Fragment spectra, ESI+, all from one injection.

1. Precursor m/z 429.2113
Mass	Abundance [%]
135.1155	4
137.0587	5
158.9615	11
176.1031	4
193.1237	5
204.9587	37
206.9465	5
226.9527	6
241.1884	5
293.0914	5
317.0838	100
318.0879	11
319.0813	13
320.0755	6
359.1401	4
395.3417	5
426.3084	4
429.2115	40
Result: C20H38NaO4S2+; most likely C20H38O4S2 as [M+Na]+. No structure assigned. This scan alone may not settle the call. Retention 539 s.
Annotated peaks: 204.9587 = C4H6NaO4S2+; 317.0838 = C12H22NaO4S2+; 429.2115 = C20H38NaO4S2+ precursor
Structure candidates for C20H38O4S2 [M+Na]+, most likely first: CCCCC(CC)COC(=O)CSSCC(=O)OCC(CC)CCCC: 16%; CCCCC(CC)COC(=O)C(S)C(S)C(=O)OCC(CC)CCCC (in silico): 3%; not listed: 81%

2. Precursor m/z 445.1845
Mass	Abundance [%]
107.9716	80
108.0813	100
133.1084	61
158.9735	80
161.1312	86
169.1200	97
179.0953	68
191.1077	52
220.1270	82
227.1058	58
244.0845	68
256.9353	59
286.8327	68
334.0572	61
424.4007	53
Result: Tentative composition C20H38KO4S2+. This ion alone may not settle the call. Retention 541 s.

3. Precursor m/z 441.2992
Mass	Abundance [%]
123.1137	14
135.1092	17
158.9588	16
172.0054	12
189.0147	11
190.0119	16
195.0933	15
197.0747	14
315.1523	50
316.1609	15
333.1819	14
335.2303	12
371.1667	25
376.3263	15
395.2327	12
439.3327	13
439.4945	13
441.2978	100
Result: Tentative composition C26H42NaO4+. Retention 585 s.

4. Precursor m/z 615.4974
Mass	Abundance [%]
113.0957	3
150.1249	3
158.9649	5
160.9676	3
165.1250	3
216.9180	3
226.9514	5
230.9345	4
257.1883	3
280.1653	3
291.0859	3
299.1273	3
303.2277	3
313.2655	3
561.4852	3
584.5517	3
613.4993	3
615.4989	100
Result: Tentative composition C39H67O5+. Retention 740 s.

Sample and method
Source given for the study: Scleractinia
MS platform: maXis
Study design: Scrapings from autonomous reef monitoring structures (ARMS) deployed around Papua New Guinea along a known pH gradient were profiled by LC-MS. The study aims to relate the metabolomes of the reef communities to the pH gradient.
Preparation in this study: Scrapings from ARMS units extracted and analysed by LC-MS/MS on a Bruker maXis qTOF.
Material: ARMS unit scrapings
Method: maXis qTOF LC-MS
Setting: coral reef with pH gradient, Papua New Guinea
Study: Papua New Guinea pH gradient ARMS
Keywords: marine, coral, ARMS
Accession: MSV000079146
